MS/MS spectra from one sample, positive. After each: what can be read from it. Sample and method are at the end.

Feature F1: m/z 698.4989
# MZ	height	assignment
119.087	19.3	C9H11+
311.263	2.1
337.272	11.5	C21H37O3+
362.242	4.0
388.259	1.8
547.396	4.8
557.496	3.8
561.403	2.9
681.470	100.0	C42H65O7+ loss of NH3
698.499	50.8	C42H68NO7+ precursor
Best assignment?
Ion formula probably C42H68NO7+. Elutes at 6.2 min.
Candidates for C42H64O7 [M+NH4]+, with the chance of each: CCCCCCCCCCCCCCCCCC(=O)OCC(O)C1OC(c2ccc(C)c(C)c2)OC2COC(c3ccc(C)c(C)c3)OC21 (0.14) | something else (0.86)

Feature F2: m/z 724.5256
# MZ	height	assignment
335.260	9.4	C21H35O3+
337.274	35.4	C21H37O3+
363.290	1.0
388.261	18.1	C20H39NO4P+
390.278	5.2
460.282	2.6	C23H43NO6P+
462.301	0.8
583.506	15.7	C39H67O3+
706.515	1.5	C41H73NO6P+ loss of H2O
724.528	100.0	C41H75NO7P+ precursor
Best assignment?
Tentatively the lipid PE O-36:5 (C41H74NO7P, [M+H]+). Elutes at 6.4 min.

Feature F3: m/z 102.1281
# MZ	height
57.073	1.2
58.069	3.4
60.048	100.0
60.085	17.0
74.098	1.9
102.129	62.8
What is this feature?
Ion formula probably C6H16N+. Some main peaks are unassigned, so the spectrum may be mixed. Elutes at 7.2 min.

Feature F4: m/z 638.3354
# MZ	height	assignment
279.115	1.0
335.178	1.2
453.123	2.0
509.184	11.1	C25H35O7P2+
535.238	1.9
565.247	18.9	C29H43O7P2+ loss of C4H11N
591.298	1.9
621.310	100.0	C33H51O7P2+ loss of NH3
638.336	14.5	C33H54NO7P2+ precursor
Identity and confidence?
Ion formula probably C33H54NO7P2+. Elutes at 5.0 min.
Candidates for C33H50O7P2 [M+NH4]+, with the chance of each: CC(C)(C)c1ccc(OP2OCC3(CO2)COP(=O)(Oc2ccc(C(C)(C)C)cc2C(C)(C)C)OC3)c(C(C)(C)C)c1 (0.39) | something else (0.61)

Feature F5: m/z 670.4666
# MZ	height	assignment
119.086	20.3	C9H11+
129.056	1.0
267.268	1.1
385.292	3.0
413.324	2.3
515.369	1.9
519.370	4.8	C31H51O6+
533.375	6.1
653.441	100.0	C40H61O7+ loss of NH3
670.467	48.9	C40H64NO7+ precursor
Identity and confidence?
C40H64NO7+; most likely C40H60O7 as [M+NH4]+. No structure assigned. Elutes at 5.4 min.
Candidates for C40H60O7 [M+NH4]+, with the chance of each: CCCCCCCCCCCCCCCCCC(=O)OCC(O)C1OC(c2ccc(C)cc2)OC2COC(c3ccc(C)cc3)OC21 (0.30) | CCCCCCCCCCCCCCCCCC(=O)OCC(O)C1OC(c2ccc(C)c(C)c2)OC2COC(c3ccccc3)OC21 (in silico) (0.03) | CCCCCCCCCCCCCCCC(=O)OCC(O)C1OC(c2ccc(CC)cc2)OC2COC(c3ccc(CC)cc3)OC21 (in silico) (0.03) | something else (0.64)

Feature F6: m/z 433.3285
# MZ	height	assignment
71.087	16.3
85.103	15.3
127.147	8.6
141.160	6.5
149.023	62.9	C8H5O3+
275.159	6.5
289.180	23.0	C18H25O3+
307.202	5.7
350.178	6.1
433.330	100.0	C27H45O4+ precursor
Identity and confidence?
C27H45O4+; most likely C27H44O4 as [M+H]+. No structure assigned. Likely class: Benzene and substituted derivatives. A better scan would help confirm this. Elutes at 5.2 min.
Candidates for C27H44O4 [M+H]+, with the chance of each: 2-O-decyl 1-O-nonyl benzene-1,2-dicarboxylate, CCCCCCCCCCOC(=O)c1ccccc1C(=O)OCCCCCCCCC (0.11) | something else (0.89)

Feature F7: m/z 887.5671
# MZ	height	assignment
269.230	1.6
341.304	11.7	C21H41O3+
603.535	16.5	C39H71O4+
627.534	100.0	C41H71O4+
740.451	1.6
740.478	2.8
788.534	12.4
827.480	7.0
869.545	2.1
887.560	43.0	C47H84O13P+ precursor
Annotation?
Tentatively the lipid PI 38:4 (C47H83O13P, [M+H]+). Elutes at 6.0 min.

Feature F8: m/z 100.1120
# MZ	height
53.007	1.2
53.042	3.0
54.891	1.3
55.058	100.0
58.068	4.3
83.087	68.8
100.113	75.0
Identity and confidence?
Ion formula C6H14N+; adduct and structure open. Elutes at 5.1 min.

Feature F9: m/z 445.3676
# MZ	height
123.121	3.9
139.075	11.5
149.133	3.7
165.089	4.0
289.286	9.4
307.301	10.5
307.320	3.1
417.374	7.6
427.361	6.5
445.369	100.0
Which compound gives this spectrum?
Ion formula probably C29H49O3+. A better scan would help confirm this. Elutes at 7.0 min.

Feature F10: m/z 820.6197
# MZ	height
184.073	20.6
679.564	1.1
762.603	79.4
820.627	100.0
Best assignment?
Ion formula probably C48H87NO7P+. A better scan would help confirm this. Elutes at 7.0 min.

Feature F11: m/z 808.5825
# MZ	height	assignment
146.982	1.1	C2H5NaO4P+
603.532	2.5
625.515	10.8
749.505	15.4	C41H75NaO8P+ loss of C3H9N
805.996	0.5
808.580	100.0	C44H84NNaO8P+ precursor
Best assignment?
Ion formula probably C44H84NNaO8P+. Elutes at 6.9 min.

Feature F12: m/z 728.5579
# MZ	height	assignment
294.315	4.2	C20H40N+
307.300	5.4	C21H39O+
337.274	85.9	C21H37O3+
339.288	2.6
392.292	56.9	C20H43NO4P+
460.282	7.4	C23H43NO6P+
466.327	2.5
587.539	31.8	C39H71O3+
710.548	4.2	C41H77NO6P+ loss of H2O
728.558	100.0	C41H79NO7P+ precursor
Which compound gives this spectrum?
Tentatively the lipid PE O-36:3 (C41H78NO7P, [M+H]+). Elutes at 7.2 min.

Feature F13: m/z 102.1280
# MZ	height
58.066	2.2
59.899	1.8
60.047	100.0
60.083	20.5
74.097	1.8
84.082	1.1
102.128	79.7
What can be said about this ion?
Ion formula probably C6H16N+. Some main peaks are unassigned, so the spectrum may be mixed. Elutes at 5.0 min.

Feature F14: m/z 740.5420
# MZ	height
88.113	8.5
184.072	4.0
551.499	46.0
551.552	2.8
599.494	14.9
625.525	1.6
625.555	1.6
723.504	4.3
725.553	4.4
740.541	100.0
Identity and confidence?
Ion formula probably C38H79NO10P+. Elutes at 5.8 min.

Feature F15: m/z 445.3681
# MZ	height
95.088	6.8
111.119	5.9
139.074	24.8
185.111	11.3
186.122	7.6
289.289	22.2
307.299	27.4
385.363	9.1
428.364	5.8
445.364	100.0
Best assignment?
No confident match or formula. Elutes at 6.0 min.

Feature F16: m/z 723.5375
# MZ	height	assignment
102.128	3.9	C6H16N+
540.454	4.8
540.480	10.9
557.819	0.8
622.299	0.9
664.423	0.6
664.461	22.3
664.505	2.8
723.541	100.0	C39H77N2NaO6P+ precursor
Which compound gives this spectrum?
Ion formula C39H77N2NaO6P+; adduct and structure open. Likely class: Sphingolipids. Elutes at 5.3 min.

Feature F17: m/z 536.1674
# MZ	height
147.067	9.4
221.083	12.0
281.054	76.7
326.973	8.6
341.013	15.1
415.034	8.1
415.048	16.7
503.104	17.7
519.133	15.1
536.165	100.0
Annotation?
Likely siloxane background ion. Elutes at 7.0 min.

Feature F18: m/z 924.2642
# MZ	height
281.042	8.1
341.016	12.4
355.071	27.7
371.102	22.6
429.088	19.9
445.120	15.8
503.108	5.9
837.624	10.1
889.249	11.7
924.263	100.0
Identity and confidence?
Likely siloxane background ion. Elutes at 6.8 min.

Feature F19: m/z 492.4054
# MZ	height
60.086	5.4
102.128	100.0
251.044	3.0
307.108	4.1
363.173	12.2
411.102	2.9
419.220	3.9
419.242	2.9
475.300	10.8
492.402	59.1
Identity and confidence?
Formula candidates: C30H54NO4+ 0.10. Small ions: 102.128 C6H16N+. Elutes at 7.4 min.

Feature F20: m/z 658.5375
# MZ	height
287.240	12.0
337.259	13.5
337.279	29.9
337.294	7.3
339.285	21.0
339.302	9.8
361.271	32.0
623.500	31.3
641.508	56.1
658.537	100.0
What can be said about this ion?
Ion formula probably C41H72NO5+. A better scan would help confirm this. Elutes at 7.3 min.

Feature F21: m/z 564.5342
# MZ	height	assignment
252.267	3.5
262.254	35.0	C18H32N+
264.270	26.8	C18H34N+
280.265	7.2	C18H34NO+
282.285	3.6
516.521	3.0
528.517	11.4	C36H66NO+ loss of 2 H2O
546.525	100.0	C36H68NO2+ loss of H2O
547.340	3.3
564.532	28.1	C36H70NO3+ precursor
Best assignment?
Tentatively the lipid Cer 36:2;O2 (C36H69NO3, [M+H]+). Elutes at 7.1 min.

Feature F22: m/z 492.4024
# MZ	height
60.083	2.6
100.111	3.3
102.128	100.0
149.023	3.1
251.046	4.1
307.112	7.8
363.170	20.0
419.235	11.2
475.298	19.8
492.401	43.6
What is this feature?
Formula candidates: C30H54NO4+ 0.21. Small ions: 102.128 C6H16N+. Elutes at 4.9 min.

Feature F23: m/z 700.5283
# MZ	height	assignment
263.236	3.0
266.285	7.2	C18H36N+
279.268	7.4	C19H35O+
337.274	100.0	C21H37O3+
364.261	73.0
438.297	3.3
460.283	11.1	C23H43NO6P+
559.508	41.9	C37H67O3+
682.516	6.7	C39H73NO6P+ loss of H2O
700.526	74.1	C39H75NO7P+ precursor
What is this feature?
Tentatively the lipid PE O-34:3 (C39H74NO7P, [M+H]+). Elutes at 6.7 min.

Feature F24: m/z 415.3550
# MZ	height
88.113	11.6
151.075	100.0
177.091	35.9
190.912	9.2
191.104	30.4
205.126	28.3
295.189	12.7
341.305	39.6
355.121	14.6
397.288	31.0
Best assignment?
Ion formula probably C28H47O2+. A better scan would help confirm this. Elutes at 5.1 min.

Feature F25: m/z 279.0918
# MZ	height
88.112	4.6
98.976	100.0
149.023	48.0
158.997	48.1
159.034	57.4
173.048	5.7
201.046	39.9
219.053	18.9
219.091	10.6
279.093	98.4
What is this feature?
Likely metal adduct ion. Elutes at 5.4 min.

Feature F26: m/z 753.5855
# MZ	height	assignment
146.982	0.7
184.074	3.8
570.523	15.4
601.522	0.6
694.512	26.6	C38H74NNaO6P+ loss of C3H9N
705.476	3.6
705.502	1.6
742.575	21.7
743.581	2.0
753.585	100.0	C41H83N2NaO6P+ precursor
What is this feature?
C41H83N2NaO6P+; most likely C41H83N2O6P as [M+Na]+. No structure assigned. A better scan would help confirm this. Elutes at 6.5 min.

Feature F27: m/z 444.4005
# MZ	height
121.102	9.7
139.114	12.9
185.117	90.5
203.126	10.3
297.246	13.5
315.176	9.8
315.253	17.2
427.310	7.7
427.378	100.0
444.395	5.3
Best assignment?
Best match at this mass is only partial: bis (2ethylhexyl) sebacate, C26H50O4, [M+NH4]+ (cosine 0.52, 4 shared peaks). Small ions: 121.102 C9H13+. Elutes at 5.6 min.

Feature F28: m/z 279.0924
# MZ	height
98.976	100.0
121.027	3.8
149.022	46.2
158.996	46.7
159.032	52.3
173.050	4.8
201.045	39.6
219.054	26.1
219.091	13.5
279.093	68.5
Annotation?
Ion formula C18H16OP+; adduct and structure open. Some main peaks are unassigned, so the spectrum may be mixed. Elutes at 5.0 min.

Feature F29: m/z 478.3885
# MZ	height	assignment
88.113	100.0	C5H14N+
337.286	11.6
371.118	2.0
478.393	60.5	C29H52NO4+ precursor
Identity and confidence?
Ion formula probably C29H52NO4+. Likely class: Steroids and steroid derivatives. Elutes at 7.2 min.

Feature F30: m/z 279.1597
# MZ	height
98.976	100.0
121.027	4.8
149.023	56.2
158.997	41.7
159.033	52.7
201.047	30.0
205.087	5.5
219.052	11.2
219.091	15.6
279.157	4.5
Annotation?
Likely calcium adduct ion: CaC10H27N2O4+. Elutes at 7.3 min.

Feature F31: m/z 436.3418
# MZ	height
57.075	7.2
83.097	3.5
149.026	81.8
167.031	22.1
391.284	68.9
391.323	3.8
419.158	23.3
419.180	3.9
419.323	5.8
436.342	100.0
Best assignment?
Ion formula probably C26H46NO4+. This spectrum alone may not be enough to confirm it. Elutes at 5.4 min.

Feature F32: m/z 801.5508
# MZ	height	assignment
203.143	8.6	C14H19O+
219.174	100.0	C15H23O+
219.794	1.9
220.145	4.1	C12H18N3O+
566.357	1.7
672.398	2.2
728.462	8.4	C44H62N3O6+ loss of C4H11N
784.523	37.9	C48H70N3O6+ loss of NH3
798.992	2.6
801.549	59.2	C48H73N4O6+ precursor
What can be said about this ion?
Tentatively Irganox 3114, CC(C)(C)c1cc(Cn2c(=O)n(Cc3cc(C(C)(C)C)c(O)c(C(C)(C)C)c3)c(=O)n(Cc3cc(C(C)(C)C)c(O)c(C(C)(C)C)c3)c2=O)cc(C(C)(C)C)c1O (C48H69N3O6, [M+NH4]+). Likely class: Benzene and substituted derivatives. Elutes at 5.7 min.
Candidates for C48H69N3O6 [M+NH4]+, with the chance of each: Irganox 3114, CC(C)(C)c1cc(Cn2c(=O)n(Cc3cc(C(C)(C)C)c(O)c(C(C)(C)C)c3)c(=O)n(Cc3cc(C(C)(C)C)c(O)c(C(C)(C)C)c3)c2=O)cc(C(C)(C)C)c1O (0.66) | something else (0.34)

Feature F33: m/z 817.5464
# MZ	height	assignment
217.159	15.7	C15H21O+
219.174	80.8	C15H23O+
260.164	7.7
346.175	20.4	C18H24N3O4+
564.342	68.5	C33H46N3O5+
632.332	22.2	C36H46N3O7+
688.395	26.3	C40H54N3O7+
744.456	17.4	C44H62N3O7+ loss of C4H11N
782.507	29.4	C48H68N3O6+ loss of H2O + NH3
817.545	100.0	C48H73N4O7+ precursor
Identity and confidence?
C48H73N4O7+; most likely C48H69N3O7 as [M+NH4]+. No structure assigned. Likely class: Benzene and substituted derivatives. Elutes at 5.4 min.
Candidates for C48H69N3O7 [M+NH4]+, with the chance of each: CC(C)(C)c1cc(Cn2c(=O)n(Cc3cc(C(C)(C)C)c(O)c(C(C)(C)C)c3)c(=O)n(C(O)c3cc(C(C)(C)C)c(O)c(C(C)(C)C)c3)c2=O)cc(C(C)(C)C)c1O (in silico) (0.12) | CC(C)(C)c1cc(Cn2c(=O)n(Cc3cc(C(C)(C)C)c(O)c(C(C)(C)C)c3)c(=O)n(Cc3cc(C(C)(C)C)c(O)c(C(C)(C)CO)c3)c2=O)cc(C(C)(C)C)c1O (in silico) (0.04) | something else (0.84)

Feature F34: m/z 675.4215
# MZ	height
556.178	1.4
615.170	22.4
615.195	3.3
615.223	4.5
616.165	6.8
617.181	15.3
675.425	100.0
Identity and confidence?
Ion formula probably C40H60NaO7+. Another ion of the same compound would help confirm this. Elutes at 5.5 min.

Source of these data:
Organism listed for the study: Homo sapiens
Title: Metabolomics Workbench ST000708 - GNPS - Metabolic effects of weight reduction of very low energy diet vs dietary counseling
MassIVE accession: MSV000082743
